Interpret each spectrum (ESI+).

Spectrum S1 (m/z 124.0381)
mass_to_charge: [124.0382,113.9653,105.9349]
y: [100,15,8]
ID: Ion formula C6H6NO2+; adduct and structure open. A better scan would help confirm this. Eluted at 99 s.

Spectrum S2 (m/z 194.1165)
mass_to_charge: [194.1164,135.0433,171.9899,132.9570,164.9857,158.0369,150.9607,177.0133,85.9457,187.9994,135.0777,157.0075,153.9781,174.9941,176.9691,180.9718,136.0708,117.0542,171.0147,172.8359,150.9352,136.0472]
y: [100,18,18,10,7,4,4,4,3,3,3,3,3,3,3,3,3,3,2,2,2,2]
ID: Losses from the precursor: C3H9N to 135.0433. Tentative composition C11H16NO2+. A better scan would help confirm this. Eluted at 100 s.

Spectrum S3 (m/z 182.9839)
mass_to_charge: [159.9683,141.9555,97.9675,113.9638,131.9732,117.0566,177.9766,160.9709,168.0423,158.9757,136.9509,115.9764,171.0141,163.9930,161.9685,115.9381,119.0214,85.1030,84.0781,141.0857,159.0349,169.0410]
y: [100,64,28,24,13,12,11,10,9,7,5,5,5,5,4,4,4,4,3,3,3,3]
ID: Reads as inorganic or metal-containing ion. (p = 0.80). Eluted at 100 s.

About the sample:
Species: Mus musculus
MS platform: maXis
Preparation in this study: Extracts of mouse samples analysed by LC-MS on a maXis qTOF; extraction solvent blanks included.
Sample metadata: genotype: wild type; model: MUP-uPA
Study: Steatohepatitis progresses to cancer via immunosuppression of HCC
